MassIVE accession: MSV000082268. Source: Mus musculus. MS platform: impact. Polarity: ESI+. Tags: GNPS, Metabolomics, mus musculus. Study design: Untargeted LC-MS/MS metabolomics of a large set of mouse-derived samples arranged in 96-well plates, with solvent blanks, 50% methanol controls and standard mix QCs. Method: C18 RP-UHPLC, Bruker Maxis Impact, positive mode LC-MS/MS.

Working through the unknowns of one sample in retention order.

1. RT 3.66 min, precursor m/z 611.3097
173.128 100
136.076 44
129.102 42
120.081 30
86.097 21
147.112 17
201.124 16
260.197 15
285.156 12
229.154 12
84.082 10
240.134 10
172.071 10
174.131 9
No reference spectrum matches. No formula scored well. By mass alone: 173.128 C8H17N2O2+, 172.071 C6H10N3O3+, 86.097 C5H12N+.

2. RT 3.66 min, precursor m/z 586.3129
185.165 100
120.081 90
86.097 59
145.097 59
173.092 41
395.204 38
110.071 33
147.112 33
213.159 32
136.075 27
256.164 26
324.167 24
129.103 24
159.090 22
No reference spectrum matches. No formula scored well. By mass alone: 145.097 C6H13N2O2+, 110.071 C5H8N3+, 86.097 C5H12N+.

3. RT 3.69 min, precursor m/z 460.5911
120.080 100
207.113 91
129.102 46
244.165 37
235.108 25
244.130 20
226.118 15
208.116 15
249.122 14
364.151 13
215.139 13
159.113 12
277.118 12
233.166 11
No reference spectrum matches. No formula scored well.

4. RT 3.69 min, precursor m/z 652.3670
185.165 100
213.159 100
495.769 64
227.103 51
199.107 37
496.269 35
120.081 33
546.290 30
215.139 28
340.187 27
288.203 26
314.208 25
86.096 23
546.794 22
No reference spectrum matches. No formula scored well. By mass alone: 86.096 C5H12N+.

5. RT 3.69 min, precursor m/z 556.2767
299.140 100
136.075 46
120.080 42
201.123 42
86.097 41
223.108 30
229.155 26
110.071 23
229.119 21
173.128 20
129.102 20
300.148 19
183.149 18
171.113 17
Best ion formula, uncertain: C28H38N5O7+. The call may need more than this one scan.
Assigned peaks: 86.097 C5H12N+; 110.071 C5H8N3+; 171.113 C8H15N2O2+; 173.128 C8H17N2O2+; 183.149 C10H19N2O+; 201.123 C9H17N2O3+; 223.108 C11H15N2O3+; 229.119 C10H17N2O4+; 229.155 C11H21N2O3+; 299.140 C17H19N2O3+; 300.148 C20H18N3+

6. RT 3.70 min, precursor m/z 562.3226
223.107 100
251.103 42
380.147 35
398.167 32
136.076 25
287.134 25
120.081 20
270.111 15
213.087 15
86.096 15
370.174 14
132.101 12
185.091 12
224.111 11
Likely formula C28H43N5O7 ([M+H]+, ion C28H44N5O7+). Likely class: Polypeptides. This scan alone may not settle the call.
Assigned peaks: 86.096 C5H12N+; 132.101 C6H14NO2+; 185.091 C8H13N2O3+; 213.087 C9H13N2O4+; 223.107 C11H15N2O3+; 251.103 C12H15N2O4+; 287.134 C11H19N4O5+; 370.174 C20H24N3O4+; 398.167 C16H24N5O7+

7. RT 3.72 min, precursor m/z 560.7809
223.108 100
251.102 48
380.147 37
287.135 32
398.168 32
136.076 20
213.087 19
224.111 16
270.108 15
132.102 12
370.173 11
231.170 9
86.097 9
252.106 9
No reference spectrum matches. No formula scored well. By mass alone: 132.102 C6H14NO2+.

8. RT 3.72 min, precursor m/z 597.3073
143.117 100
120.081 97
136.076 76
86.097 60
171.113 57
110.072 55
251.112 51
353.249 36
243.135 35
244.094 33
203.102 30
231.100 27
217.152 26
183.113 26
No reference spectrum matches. No formula scored well.

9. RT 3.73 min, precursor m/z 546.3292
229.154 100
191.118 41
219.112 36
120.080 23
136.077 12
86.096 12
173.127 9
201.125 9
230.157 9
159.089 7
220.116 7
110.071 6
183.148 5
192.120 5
Likely formula C28H43N5O6 ([M+H]+, ion C28H44N5O6+). Likely class: Polypeptides.
Assigned peaks: 86.096 C5H12N+; 110.071 C5H8N3+; 183.148 C10H19N2O+; 191.118 C11H15N2O+; 219.112 C12H15N2O2+; 229.154 C11H21N2O3+

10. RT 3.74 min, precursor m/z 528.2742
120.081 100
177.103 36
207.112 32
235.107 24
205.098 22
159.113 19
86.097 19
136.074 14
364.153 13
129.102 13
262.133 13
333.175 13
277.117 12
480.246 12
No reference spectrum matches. Ranked ion formulas (unconfirmed): C25H42N3O7S+, score 0.13. By mass alone: 159.113 C7H15N2O2+.

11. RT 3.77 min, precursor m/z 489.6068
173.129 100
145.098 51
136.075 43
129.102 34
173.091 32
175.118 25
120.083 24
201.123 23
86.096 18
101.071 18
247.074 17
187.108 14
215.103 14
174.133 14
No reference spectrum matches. No formula scored well. By mass alone: 101.071 C4H9N2O+, 86.096 C5H12N+.

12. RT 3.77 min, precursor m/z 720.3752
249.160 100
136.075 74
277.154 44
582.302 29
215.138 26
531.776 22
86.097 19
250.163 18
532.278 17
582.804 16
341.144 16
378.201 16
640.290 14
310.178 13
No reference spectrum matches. No formula scored well. By mass alone: 86.097 C5H12N+.

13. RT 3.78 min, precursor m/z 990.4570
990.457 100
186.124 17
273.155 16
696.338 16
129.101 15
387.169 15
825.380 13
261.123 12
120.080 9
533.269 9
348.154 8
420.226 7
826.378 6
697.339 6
Best ion formula, uncertain: C48H64N9O14+.
Assigned peaks: 186.124 C8H16N3O2+; 261.123 C14H17N2O3+; 990.457 precursor

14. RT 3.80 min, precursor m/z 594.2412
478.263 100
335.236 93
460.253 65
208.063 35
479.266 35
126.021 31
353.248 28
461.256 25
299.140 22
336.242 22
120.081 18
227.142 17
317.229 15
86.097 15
Likely formula C26H43NO10S2 ([M+H]+, ion C26H44NO10S2+). Likely class: Steroids and steroid derivatives.
Assigned peaks: 86.097 C5H12N+; 126.021 C2H8NO3S+; 208.063 C7H14NO4S+; 227.142 C16H19O+; 317.229 C21H33S+; 335.236 C24H31O+; 353.248 C24H33O2+; 478.263 C22H40NO10+
Ranked candidates for C26H43NO10S2 [M+H]+: CC(CCC(=O)NCCS(=O)(=O)O)C1CCC2C3C(=O)CC4CC(OS(=O)(=O)O)CCC4(C)C3CC(O)C12C (in silico) 4%; CC(CCC(=O)NCCS(=O)(=O)O)C1CCC2C3C(OS(=O)(=O)O)CC4CC(=O)CCC4(C)C3CC(O)C12C (in silico) 3%; CC(CCC(=O)NCCS(=O)(=O)O)C1CCC2C3C(O)CC4CC(=O)CCC4(C)C3CC(OS(=O)(=O)O)C12C (in silico) 3%; something else 90%

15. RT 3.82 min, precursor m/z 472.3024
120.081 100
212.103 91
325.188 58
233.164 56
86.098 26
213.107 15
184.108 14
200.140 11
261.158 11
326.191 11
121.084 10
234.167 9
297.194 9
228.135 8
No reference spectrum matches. Ranked ion formulas (unconfirmed): C23H42N3O7+, score 0.18.

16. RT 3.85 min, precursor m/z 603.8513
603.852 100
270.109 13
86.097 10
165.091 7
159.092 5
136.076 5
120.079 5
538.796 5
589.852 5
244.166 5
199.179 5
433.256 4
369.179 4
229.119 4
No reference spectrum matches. No formula scored well. By mass alone: 165.091 C10H13O2+, 159.092 C10H11N2+.

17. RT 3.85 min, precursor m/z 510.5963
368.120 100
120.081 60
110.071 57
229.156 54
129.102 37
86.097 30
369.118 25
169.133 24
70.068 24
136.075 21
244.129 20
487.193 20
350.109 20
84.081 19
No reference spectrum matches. No formula scored well. By mass alone: 86.097 C5H12N+, 84.081 C5H10N+.

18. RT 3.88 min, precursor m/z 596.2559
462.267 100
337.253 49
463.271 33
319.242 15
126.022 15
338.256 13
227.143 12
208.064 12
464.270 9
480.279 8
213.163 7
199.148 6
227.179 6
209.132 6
[M+H]+ of C26H45NO10S2; a weak lead is 3-Sulfocholyltaurine, CC(CCC(=O)NCCS(=O)(=O)O)C1CCC2C3C(O)CC4CC(OS(=O)(=O)O)CCC4(C)C3CC(O)C12C or something close to it. Likely class: Steroids and steroid derivatives.
Assigned peaks: 126.022 C2H8NO3S+; 199.148 C15H19+; 208.064 C7H14NO4S+; 209.132 C16H17+; 213.163 C16H21+; 227.143 C16H19O+; 227.179 C17H23+; 319.242 C24H31+; 337.253 C24H33O+; 462.267 C22H40NO9+
Ranked candidates for C26H45NO10S2 [M+H]+: 3-Sulfocholyltaurine, CC(CCC(=O)NCCS(=O)(=O)O)C1CCC2C3C(O)CC4CC(OS(=O)(=O)O)CCC4(C)C3CC(O)C12C 40%; CC(CCC(=O)NCCS(=O)(=O)O)C1CCC2C3C(OS(=O)(=O)O)CC4CC(O)CCC4(C)C3CC(O)C12C 13%; CC(CCC(=O)NCCS(=O)(=O)O)C1CCC2C3C(OS(=O)(=O)O)C(O)C4CC(O)CCC4(C)C3CCC12C 6%; something else 41%

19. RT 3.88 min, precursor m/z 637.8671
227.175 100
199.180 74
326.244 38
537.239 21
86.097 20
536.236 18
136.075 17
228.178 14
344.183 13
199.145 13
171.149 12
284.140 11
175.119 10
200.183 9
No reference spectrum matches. No formula scored well. By mass alone: 171.149 C9H19N2O+, 86.097 C5H12N+.

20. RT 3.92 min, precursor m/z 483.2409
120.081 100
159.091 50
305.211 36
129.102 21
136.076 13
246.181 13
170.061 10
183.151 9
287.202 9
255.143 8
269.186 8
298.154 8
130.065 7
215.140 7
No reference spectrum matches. No formula scored well. By mass alone: 159.091 C10H11N2+, 130.065 C9H8N+.

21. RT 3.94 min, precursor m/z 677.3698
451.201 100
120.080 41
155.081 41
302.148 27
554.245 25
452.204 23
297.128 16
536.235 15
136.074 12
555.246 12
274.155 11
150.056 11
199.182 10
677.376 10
Likely formula C33H52N6O7S ([M+H]+, ion C33H53N6O7S+). Likely class: Polypeptides.
Assigned peaks: 155.081 C7H11N2O2+; 274.155 C15H20N3O2+; 302.148 C8H24N5O5S+; 451.201 C21H31N4O5S+; 536.235 C30H36N2O5S+•; 554.245 C30H38N2O6S+•; 677.376 precursor

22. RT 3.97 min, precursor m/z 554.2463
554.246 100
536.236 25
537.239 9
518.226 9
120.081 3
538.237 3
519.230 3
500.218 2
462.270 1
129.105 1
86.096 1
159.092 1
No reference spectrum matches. No formula scored well. Losses from the precursor: H2O to 536.236, 2 H2O to 518.226.

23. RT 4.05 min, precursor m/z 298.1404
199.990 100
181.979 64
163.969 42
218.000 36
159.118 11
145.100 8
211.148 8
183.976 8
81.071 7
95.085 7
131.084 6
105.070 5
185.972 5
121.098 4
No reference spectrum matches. No formula scored well. By mass alone: 105.070 C8H9+, 95.085 C7H11+.

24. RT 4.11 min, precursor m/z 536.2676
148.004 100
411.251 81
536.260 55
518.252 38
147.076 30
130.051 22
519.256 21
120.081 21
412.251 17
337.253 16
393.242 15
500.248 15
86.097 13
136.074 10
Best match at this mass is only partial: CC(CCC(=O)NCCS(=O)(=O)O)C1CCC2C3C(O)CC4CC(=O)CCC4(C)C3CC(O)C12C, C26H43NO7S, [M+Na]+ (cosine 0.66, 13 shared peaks). No formula scored well. By mass alone: 147.076 C5H11N2O3+, 86.097 C5H12N+.

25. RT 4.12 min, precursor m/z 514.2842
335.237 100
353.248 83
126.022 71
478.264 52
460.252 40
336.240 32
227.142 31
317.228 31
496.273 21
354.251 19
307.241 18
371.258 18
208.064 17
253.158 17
[M+H]+ of C26H43NO7S; best candidate, uncertain: 7-oxo-taurodeoxycholate, CC(CCC(=O)NCCS(=O)(=O)O)C1CCC2C3C(=O)CC4CC(O)CCC4(C)C3CC(O)C12C. Likely class: Steroids and steroid derivatives.
Assigned peaks: 126.022 C2H8NO3S+; 208.064 C7H14NO4S+; 227.142 C16H19O+; 253.158 C18H21O+; 307.241 C23H31+; 317.228 C24H29+; 335.237 C24H31O+; 353.248 C24H33O2+; 371.258 C24H35O3+; 460.252 C26H38NO4S+ (loss of 3 H2O); 478.264 C26H40NO5S+ (loss of 2 H2O); 496.273 C26H42NO6S+ (loss of H2O)
Ranked candidates for C26H43NO7S [M+H]+: 7-oxo-taurodeoxycholate, CC(CCC(=O)NCCS(=O)(=O)O)C1CCC2C3C(=O)CC4CC(O)CCC4(C)C3CC(O)C12C 70%; something else 30%

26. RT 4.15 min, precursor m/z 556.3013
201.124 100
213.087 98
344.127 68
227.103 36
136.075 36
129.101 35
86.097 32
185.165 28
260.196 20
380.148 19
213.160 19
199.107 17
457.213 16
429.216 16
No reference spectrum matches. Ranked ion formulas (unconfirmed): C30H42N3O7+, score 0.09.

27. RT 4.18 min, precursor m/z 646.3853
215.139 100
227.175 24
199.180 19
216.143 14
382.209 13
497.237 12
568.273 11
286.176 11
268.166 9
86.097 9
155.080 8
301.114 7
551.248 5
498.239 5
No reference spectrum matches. No formula scored well. By mass alone: 86.097 C5H12N+.

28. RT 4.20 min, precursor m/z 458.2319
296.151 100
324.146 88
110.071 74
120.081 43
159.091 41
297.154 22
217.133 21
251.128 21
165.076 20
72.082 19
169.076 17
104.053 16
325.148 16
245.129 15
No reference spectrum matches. Ranked ion formulas (unconfirmed): C21H36N3O6S+, score 0.24. By mass alone: 159.091 C10H11N2+, 110.071 C5H8N3+.

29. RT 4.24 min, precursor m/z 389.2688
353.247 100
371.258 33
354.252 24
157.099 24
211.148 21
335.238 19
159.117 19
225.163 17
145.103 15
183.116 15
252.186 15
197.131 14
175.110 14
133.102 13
Likely 7-Ketodeoxycholic acid, CC(CCC(=O)O)C1CCC2C3C(=O)CC4CC(O)CCC4(C)C3CC(O)C12C or a close isomer (C24H38O5, [M+H-H2O]+). Likely class: Steroids and steroid derivatives.
Assigned peaks: 159.117 C12H15+; 183.116 C14H15+; 211.148 C16H19+; 225.163 C17H21+; 335.238 C24H31O+ (loss of 3 H2O); 353.247 C24H33O2+ (loss of 2 H2O); 371.258 C24H35O3+ (loss of H2O)
Ranked candidates: 7-Ketodeoxycholic acid, CC(CCC(=O)O)C1CCC2C3C(=O)CC4CC(O)CCC4(C)C3CC(O)C12C as [M+H-H2O]+ 33%; CC(CCC(=O)O)C1CCC2C3=CCC4CC(O)CCC4(C)C3=CC(O)C21C as [M+H]+ 4%; something else 63%
